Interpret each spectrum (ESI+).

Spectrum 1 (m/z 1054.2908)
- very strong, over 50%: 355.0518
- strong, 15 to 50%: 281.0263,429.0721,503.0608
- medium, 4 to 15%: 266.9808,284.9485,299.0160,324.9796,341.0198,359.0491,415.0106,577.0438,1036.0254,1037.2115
Reads as siloxane background ion. A better scan would help confirm this. RT 4153 s.

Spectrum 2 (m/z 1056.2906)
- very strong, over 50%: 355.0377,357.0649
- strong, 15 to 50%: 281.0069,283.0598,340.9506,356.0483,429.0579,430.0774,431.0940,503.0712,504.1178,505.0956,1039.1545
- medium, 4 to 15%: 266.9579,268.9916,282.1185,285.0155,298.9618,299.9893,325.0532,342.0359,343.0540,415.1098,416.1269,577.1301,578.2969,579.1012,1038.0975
Reads as siloxane background ion. A better scan would help confirm this. RT 4154 s.

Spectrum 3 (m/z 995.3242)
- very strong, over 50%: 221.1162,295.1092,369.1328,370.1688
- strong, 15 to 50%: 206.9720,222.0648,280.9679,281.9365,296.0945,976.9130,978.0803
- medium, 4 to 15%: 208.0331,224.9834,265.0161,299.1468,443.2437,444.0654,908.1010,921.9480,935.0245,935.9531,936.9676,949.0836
Reads as siloxane background ion. A better scan would help confirm this. RT 4155 s.

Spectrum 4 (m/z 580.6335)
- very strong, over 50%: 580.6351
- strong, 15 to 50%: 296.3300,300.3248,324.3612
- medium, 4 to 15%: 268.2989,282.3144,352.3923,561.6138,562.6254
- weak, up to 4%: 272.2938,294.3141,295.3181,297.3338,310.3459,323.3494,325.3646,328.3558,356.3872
Ion C39H82NO+, likely [M+H]+ of C39H81NO; structure open. RT 4161 s.
Peak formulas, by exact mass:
  580.6351 = C39H82NO+ (precursor)
  562.6254 = C39H80N+ (loss of H2O)
  356.3872 = C23H50NO+
  352.3923 = C24H50N+
  328.3558 = C21H46NO+
  324.3612 = C22H46N+
  310.3459 = C21H44N+
  300.3248 = C19H42NO+
  296.3300 = C20H42N+
  294.3141 = C20H40N+
  282.3144 = C19H40N+
  272.2938 = C17H38NO+
  268.2989 = C18H38N+

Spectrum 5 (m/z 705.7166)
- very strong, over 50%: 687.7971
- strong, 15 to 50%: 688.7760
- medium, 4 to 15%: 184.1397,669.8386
Ion formula probably C46H93N2O2+. A better scan would help confirm this. Much of the strong signal is not assigned to this ion. RT 4163 s.

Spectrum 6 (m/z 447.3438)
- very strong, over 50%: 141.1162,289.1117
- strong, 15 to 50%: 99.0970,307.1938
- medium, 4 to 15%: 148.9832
Ion C28H47O4+, likely [M+H]+ of C28H46O4; structure open. Much of the strong signal is not assigned to this ion. RT 4164 s.

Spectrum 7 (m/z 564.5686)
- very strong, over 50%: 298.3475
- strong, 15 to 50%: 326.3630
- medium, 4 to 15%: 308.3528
Ion formula probably C37H74NO2+. A better scan would help confirm this. RT 4166 s.

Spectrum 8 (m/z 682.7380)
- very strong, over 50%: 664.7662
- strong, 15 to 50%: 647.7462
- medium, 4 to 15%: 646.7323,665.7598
Reads as inorganic or metal-containing ion. A better scan would help confirm this. RT 4166 s.

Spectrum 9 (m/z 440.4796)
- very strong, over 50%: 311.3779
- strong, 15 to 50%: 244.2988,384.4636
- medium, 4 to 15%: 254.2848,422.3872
The ion is C29H62NO+. A better scan would help confirm this. RT 4177 s.

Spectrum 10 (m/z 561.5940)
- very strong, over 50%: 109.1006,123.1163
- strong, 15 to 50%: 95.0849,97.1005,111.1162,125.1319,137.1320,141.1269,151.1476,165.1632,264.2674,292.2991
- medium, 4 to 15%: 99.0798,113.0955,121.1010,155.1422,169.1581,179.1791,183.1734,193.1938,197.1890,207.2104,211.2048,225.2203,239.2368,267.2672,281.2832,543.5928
Ion formula probably C39H77O+. RT 4177 s.
Peak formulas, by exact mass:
  281.2832 = C19H37O+
  267.2672 = C18H35O+
  239.2368 = C16H31O+
  225.2203 = C15H29O+
  211.2048 = C14H27O+
  207.2104 = C15H27+
  197.1890 = C13H25O+
  193.1938 = C14H25+
  183.1734 = C12H23O+
  179.1791 = C13H23+
  169.1581 = C11H21O+
  165.1632 = C12H21+
  155.1422 = C10H19O+
  151.1476 = C11H19+
  141.1269 = C9H17O+
  137.1320 = C10H17+
  125.1319 = C9H17+
  123.1163 = C9H15+
  121.1010 = C9H13+
  113.0955 = C7H13O+
  111.1162 = C8H15+
  109.1006 = C8H13+
  99.0798 = C6H11O+
  97.1005 = C7H13+
  95.0849 = C7H11+
Structure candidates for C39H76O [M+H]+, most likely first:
  nonatriacont-30-en-2-one, CCCCCCCCC=CCCCCCCCCCCCCCCCCCCCCCCCCCCCC(C)=O: 0.35
  something else: 0.65

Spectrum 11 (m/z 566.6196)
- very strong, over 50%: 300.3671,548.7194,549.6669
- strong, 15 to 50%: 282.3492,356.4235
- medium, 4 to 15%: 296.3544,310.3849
The ion is C38H80NO+. A better scan would help confirm this. RT 4180 s.

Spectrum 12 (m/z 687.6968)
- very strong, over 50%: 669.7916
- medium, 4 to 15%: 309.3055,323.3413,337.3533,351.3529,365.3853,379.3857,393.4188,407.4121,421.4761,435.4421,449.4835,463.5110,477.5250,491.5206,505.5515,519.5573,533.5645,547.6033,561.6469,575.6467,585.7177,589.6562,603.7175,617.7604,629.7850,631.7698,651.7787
Reads as inorganic or metal-containing ion. RT 4181 s.

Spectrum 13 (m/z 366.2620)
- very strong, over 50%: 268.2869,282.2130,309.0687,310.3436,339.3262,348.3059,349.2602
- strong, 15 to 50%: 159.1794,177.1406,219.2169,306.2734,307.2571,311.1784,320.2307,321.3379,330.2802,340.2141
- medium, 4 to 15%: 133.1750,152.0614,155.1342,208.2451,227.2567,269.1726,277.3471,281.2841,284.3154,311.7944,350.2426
Ion formula probably C21H36NO4+. A better scan would help confirm this. RT 4182 s.

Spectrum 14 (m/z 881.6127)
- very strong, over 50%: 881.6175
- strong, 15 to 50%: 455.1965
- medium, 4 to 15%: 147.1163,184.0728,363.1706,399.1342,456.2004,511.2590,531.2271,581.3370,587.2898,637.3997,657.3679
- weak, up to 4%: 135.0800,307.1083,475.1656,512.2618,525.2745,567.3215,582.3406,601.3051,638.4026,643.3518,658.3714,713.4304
Fragments with one fitting formula: 147.1163 C11H15+, 135.0800 C9H11O+. No formula scored well. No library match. RT 4182 s.

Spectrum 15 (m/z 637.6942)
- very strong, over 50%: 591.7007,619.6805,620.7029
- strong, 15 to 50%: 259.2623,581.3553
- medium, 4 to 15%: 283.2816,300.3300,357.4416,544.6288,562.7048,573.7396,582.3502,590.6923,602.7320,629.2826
Reads as inorganic or metal-containing ion. RT 4187 s.

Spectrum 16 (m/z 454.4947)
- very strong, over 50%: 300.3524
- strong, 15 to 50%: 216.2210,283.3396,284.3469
The ion is C30H64NO+. A better scan would help confirm this. Much of the strong signal is not assigned to this ion. RT 4189 s.

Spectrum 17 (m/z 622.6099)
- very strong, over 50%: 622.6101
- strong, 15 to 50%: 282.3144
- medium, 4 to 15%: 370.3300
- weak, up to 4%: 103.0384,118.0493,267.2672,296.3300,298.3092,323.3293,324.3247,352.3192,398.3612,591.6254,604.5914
Ion formula probably C40H80NO3+. A better scan would help confirm this. RT 4191 s.
Peak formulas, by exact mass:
  622.6101 = C40H80NO3+ (precursor)
  398.3612 = C24H48NO3+
  370.3300 = C22H44NO3+
  352.3192 = C22H42NO2+
  324.3247 = C21H42NO+
  323.3293 = C22H43O+
  298.3092 = C19H40NO+
  296.3300 = C20H42N+
  282.3144 = C19H40N+
  267.2672 = C18H35O+
  118.0493 = C4H8NO3+
  103.0384 = C4H7O3+

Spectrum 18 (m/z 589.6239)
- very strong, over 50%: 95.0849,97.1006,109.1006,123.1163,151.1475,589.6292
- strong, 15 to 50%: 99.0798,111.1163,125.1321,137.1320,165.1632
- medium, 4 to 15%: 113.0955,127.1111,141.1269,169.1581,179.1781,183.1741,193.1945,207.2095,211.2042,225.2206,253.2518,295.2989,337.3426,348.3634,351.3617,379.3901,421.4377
Candidate ion formulas, none certain: C41H81O+, score 0.88. Top candidate: [M+H]+ of C41H80O. Assuming C41H81O+: assigned ions: 421.4377 C29H57O+, 379.3901 C26H51O+, 351.3617 C24H47O+, 295.2989 C20H39O+, 253.2518 C17H33O+, 225.2206 C15H29O+, 211.2042 C14H27O+, 207.2095 C15H27+, 193.1945 C14H25+, 183.1741 C12H23O+, 179.1781 C13H23+, 169.1581 C11H21O+, 165.1632 C12H21+, 151.1475 C11H19+, 141.1269 C9H17O+, 137.1320 C10H17+, 127.1111 C8H15O+, 125.1321 C9H17+, 123.1163 C9H15+, 113.0955 C7H13O+, 111.1163 C8H15+, 109.1006 C8H13+, 99.0798 C6H11O+, 97.1006 C7H13+, 95.0849 C7H11+. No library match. RT 4197 s.

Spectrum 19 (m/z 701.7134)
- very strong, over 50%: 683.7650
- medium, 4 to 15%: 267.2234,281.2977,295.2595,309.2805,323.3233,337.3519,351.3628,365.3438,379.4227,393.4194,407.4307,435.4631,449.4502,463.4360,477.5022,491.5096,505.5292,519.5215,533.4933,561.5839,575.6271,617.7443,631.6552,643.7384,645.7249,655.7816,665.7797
Ion formula probably C48H93O2+. A better scan would help confirm this. Much of the strong signal is not assigned to this ion. RT 4201 s.

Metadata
Organism or sample type: Homo sapiens
Acquired on: LTQ Orbitrap Velos
Sample metadata: time: 12 h; method: lipidomics, positive mode, HSS T3 column, LTQ Orbitrap Velos; material: primary human microvascular endothelial cells; extract: MPLEx chloroform phase (lipids); treatment: mock infection
Dataset: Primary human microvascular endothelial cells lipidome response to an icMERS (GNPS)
